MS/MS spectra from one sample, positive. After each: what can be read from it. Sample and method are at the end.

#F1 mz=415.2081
DOMINANT (50-100%): m/z 219.0993 [C11H16NaO3+]
MAJOR (15-50%): m/z 237.1087 [C11H18NaO4+] 185.1149 [C8H18NaO3+]
MINOR (4-15%): m/z 415.2056 [C22H32NaO6+ (precursor)] 253.1029 [C11H18NaO5+] 220.1028 186.1161 109.1043
TRACE (0-4%): m/z 254.1021 238.1142 221.1097
Interpretation: Best ion formula, uncertain: C22H32NaO6+. Retention 2.8 min.

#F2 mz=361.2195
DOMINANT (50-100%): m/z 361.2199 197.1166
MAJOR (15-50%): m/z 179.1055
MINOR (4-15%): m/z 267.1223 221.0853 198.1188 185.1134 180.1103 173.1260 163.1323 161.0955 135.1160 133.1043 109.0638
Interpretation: Fragments with one fitting formula: 163.1323 C8H19O3+. Retention 2.8 min.

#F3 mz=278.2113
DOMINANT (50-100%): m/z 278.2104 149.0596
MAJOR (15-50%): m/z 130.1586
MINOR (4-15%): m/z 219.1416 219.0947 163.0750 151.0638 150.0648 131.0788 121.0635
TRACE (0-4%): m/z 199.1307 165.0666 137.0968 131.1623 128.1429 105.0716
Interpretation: Candidate ion formulas, none certain: C17H28NO2+, score 0.72. Top candidate: [M+H]+ of C17H27NO2. Under C17H28NO2+: peaks explained: 163.0750 C10H11O2+, 149.0596 C9H9O2+, 130.1586 C8H20N+, 128.1429 C8H18N+. Retention 2.9 min.

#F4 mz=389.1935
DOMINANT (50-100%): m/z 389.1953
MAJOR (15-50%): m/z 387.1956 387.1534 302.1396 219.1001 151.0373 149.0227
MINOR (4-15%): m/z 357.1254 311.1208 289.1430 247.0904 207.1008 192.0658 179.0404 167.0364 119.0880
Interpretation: Best ion formula, uncertain: C20H30NaO6+. Retention 2.9 min.

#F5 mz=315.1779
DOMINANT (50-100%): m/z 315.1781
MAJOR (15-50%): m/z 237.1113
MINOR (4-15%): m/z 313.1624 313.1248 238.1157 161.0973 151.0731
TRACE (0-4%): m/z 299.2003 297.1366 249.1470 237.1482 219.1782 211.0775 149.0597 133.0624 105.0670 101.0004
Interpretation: Best ion formula, uncertain: C14H28NaO6+. This scan alone may not settle the call. Retention 2.9 min.

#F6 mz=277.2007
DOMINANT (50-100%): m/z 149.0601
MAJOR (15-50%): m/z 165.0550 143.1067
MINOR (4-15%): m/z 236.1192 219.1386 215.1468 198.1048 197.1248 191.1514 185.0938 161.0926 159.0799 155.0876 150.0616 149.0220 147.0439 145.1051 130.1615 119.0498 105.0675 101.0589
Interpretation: Candidate ion formulas, none certain: C14H29O5+, score 0.33. Retention 3.0 min.

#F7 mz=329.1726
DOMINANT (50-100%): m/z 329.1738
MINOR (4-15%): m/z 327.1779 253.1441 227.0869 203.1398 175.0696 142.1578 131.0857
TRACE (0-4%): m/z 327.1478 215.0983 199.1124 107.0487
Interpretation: Best ion formula, uncertain: C18H26NaO4+. This scan alone may not settle the call. Retention 3.0 min.

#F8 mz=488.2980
DOMINANT (50-100%): m/z 488.2961 [C26H43NNaO6+ (precursor)]
MINOR (4-15%): m/z 471.2872 431.2926 413.2706 [C26H37O4+ (H6NNaO2 lost)] 283.1560 [C16H22NNaO2+•] 229.1175 172.0957 [C8H14NO3+] 171.1156 [C13H15+] 135.0779 [C7H12NaO+] 109.1023
Interpretation: Ion C26H43NNaO6+, likely [M+Na]+ of C26H43NO6; structure open. Class: Steroids and steroid derivatives. Retention 3.0 min.
Chance of each structure for C26H43NO6 [M+Na]+: glycocholic acid, CC(CCC(=O)NCC(=O)O)C1CCC2C3C(O)CC4CC(O)CCC4(C)C3CC(O)C12C, p=21%; CC(CCC(=O)NCC(=O)O)C1CCC2C3CC(O)C4CC(O)CCC4(C)C3CC(O)C12C, p=4%; CC(CCC(=O)O)C1CCC2C3C(O)CC4CC(OC(=O)CN)CCC4(C)C3CC(O)C12C, p=3%; none of these, p=72%

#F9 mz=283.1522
DOMINANT (50-100%): m/z 283.1525 [C13H24NaO5+ (precursor)]
MINOR (4-15%): m/z 267.1569 249.1485 137.0594 [C8H9O2+]
TRACE (0-4%): m/z 268.1596 250.1519 223.1306 [C11H20NaO3+ (C2H4O2 lost)] 221.1524 [C12H22NaO2+ (CH2O3 lost)] 211.1248 203.1430 197.1304 193.1228 [C12H17O2+ (CH7NaO3 lost)] 189.1263 [C13H17O+ (H7NaO4 lost)] 185.1319 179.1045 [C9H16NaO2+] 161.0929 [C9H14NaO+] 155.0834 151.0732 [C7H12NaO2+] 149.0956 [C10H13O+] 147.1192 145.1003 [C11H13+] 119.0877 109.1016 [C8H13+] 109.0643 [C7H9O+] 107.0873
Interpretation: Best ion formula, uncertain: C13H24NaO5+. Retention 3.0 min.

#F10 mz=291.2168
DOMINANT (50-100%): m/z 157.1218 [C9H17O2+]
MAJOR (15-50%): m/z 291.2147 [C15H31O5+ (precursor)] 115.0750 [C6H11O2+]
MINOR (4-15%): m/z 275.1969 272.0757 263.0894 262.0837 261.0785 247.1713 243.0676 234.0942 233.0824 217.1639 217.0887 213.1313 211.1149 207.0816 206.0992 205.0865 204.0773 189.1270 [C13H17O+] 173.0959 168.0451 158.1263 147.1185 133.0663 131.0867 117.0908 [C6H13O2+]
Interpretation: Ion C15H31O5+, likely [M+H]+ of C15H30O5; structure open. Retention 3.1 min.
Chance of each structure for C15H30O5 [M+H]+: 2-[2-(2-ethoxyethoxy)ethoxy]ethyl heptanoate, CCCCCCC(=O)OCCOCCOCCOCC, p=14%; C=CCOCC(C)OCC(C)OCC(C)OCC(C)O, p=5%; ethyl 7-[2-(2-ethoxyethoxy)ethoxy]heptanoate, CCOCCOCCOCCCCCCC(=O)OCC, p=3%; none of these, p=78%

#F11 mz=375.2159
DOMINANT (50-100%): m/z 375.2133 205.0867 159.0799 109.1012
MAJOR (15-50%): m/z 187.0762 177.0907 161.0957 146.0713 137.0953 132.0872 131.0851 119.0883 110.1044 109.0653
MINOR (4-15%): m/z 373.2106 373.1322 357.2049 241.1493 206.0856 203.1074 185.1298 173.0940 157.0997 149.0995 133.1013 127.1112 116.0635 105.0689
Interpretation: Neutral losses: H2O to 357.2049. Fragments with one fitting formula: 133.1013 C10H13+, 131.0851 C10H11+, 109.1012 C8H13+, 109.0653 C7H9O+. Retention 3.1 min.

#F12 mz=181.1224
DOMINANT (50-100%): m/z 181.1221 [C11H17O2+ (precursor)]
MAJOR (15-50%): m/z 163.1121 [C11H15O+ (H2O lost)] 107.0854 [C8H11+ (C3H6O2 lost)]
MINOR (4-15%): m/z 164.1117 153.1278 [C10H17O+ (CO lost)] 145.1020 [C11H13+ (2 H2O lost)] 139.0762 [C8H11O2+ (C3H6 lost)] 136.1201 135.1182 130.0763 128.1054 121.1047 105.0698 [C8H9+ (C3H8O2 lost)] 101.0033 95.0836 93.0695 [C7H9+ (C4H8O2 lost)] 91.0545 [C7H7+ (C4H10O2 lost)]
TRACE (0-4%): m/z 153.0778 138.1017 135.0896 128.0583 125.0577 123.0806 [C8H11O+ (C3H6O lost)] 121.0643 [C8H9O+ (C3H8O lost)] 119.0846 [C9H11+ (C2H6O2 lost)] 115.0519 111.0446 [C6H7O2+ (C5H10 lost)] 107.0457
Interpretation: Likely Dihydroactinidiolide, CC1(C)CCCC2(C)OC(=O)C=C12 (C11H16O2, [M+H]+). Class: Benzofurans. Retention 3.2 min.
Chance of each structure for C11H16O2 [M+H]+: Dihydroactinidiolide, CC1(C)CCCC2(C)OC(=O)C=C12, p=80%; none of these, p=20%

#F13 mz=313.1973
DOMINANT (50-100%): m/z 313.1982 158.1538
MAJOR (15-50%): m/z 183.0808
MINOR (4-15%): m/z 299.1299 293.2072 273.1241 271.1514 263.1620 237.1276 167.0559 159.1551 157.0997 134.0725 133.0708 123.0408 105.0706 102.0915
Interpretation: Neutral losses: C3H6 to 271.1514. Fragments with one fitting formula: 105.0706 C8H9+. Candidate ion formulas, none certain: C12H29N2O7+, score 0.09. Retention 3.3 min.

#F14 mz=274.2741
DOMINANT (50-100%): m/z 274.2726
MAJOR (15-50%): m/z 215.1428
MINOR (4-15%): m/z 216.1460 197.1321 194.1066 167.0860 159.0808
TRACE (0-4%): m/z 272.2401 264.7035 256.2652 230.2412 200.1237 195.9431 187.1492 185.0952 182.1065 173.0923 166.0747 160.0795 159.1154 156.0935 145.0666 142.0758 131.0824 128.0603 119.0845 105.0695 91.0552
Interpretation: The ion is C16H36NO2+. This scan alone may not settle the call. Retention 3.3 min.

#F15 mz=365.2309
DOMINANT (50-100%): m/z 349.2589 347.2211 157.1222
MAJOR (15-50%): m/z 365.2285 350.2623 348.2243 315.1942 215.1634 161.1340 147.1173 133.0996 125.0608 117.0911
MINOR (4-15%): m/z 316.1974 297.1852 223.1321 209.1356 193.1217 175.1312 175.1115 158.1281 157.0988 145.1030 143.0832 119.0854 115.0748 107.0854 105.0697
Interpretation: Neutral losses: H2O to 347.2211. Fragments with one fitting formula: 147.1173 C11H15+, 119.0854 C9H11+, 107.0854 C8H11+, 105.0697 C8H9+. Retention 3.3 min.

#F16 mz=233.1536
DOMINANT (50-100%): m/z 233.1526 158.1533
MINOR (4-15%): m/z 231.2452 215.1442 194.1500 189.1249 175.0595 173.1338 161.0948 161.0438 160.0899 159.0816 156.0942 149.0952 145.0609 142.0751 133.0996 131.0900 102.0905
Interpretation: Best ion formula, uncertain: C15H21O2+. Much of the strong signal is not assigned to this ion. Retention 3.3 min.

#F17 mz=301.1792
DOMINANT (50-100%): m/z 147.1166 [C11H15+]
MAJOR (15-50%): m/z 301.1802 [C19H25O3+ (precursor)] 162.9695 155.0690 148.1244 [C11H16+•] 145.0996 119.0866 105.0696 [C8H9+]
MINOR (4-15%): m/z 299.3098 299.1925 283.0931 269.1526 [C18H21O2+ (CH4O lost)] 251.1439 [C18H19O+ (CH6O2 lost)] 241.1598 [C17H21O+ (C2H4O2 lost)] 233.1198 225.1285 [C16H17O+ (C3H8O2 lost)] 223.1191 196.1235 180.1018 179.0862 168.0872 167.0703 [C9H11O3+] 149.0567 147.0811 [C10H11O+] 139.0357 131.0847 [C10H11+] 120.0895 108.0881
Interpretation: Best ion formula, uncertain: C19H25O3+. Retention 3.3 min.

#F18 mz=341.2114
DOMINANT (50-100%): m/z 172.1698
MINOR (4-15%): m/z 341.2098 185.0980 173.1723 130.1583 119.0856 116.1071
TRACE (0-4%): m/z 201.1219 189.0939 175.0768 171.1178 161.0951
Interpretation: The ion is C22H29O3+. This scan alone may not settle the call. Much of the strong signal is not assigned to this ion. Retention 3.4 min.

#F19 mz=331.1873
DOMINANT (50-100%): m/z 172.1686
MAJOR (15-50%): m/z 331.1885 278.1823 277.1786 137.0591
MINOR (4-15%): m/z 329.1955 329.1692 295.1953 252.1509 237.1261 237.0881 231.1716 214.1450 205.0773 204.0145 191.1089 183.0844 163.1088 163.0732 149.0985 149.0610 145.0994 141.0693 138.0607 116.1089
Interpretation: Best ion formula, uncertain: C18H28NaO4+. This scan alone may not settle the call. Much of the strong signal is not assigned to this ion. Retention 3.4 min.

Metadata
Organism or sample type: Cyanobacteria
Acquired on: maXis
Study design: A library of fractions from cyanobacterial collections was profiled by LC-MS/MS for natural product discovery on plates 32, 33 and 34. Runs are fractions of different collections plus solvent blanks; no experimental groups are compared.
Data set: Cyanobacteria Plate 32 33 34
Tags: cyanobacterial extracts
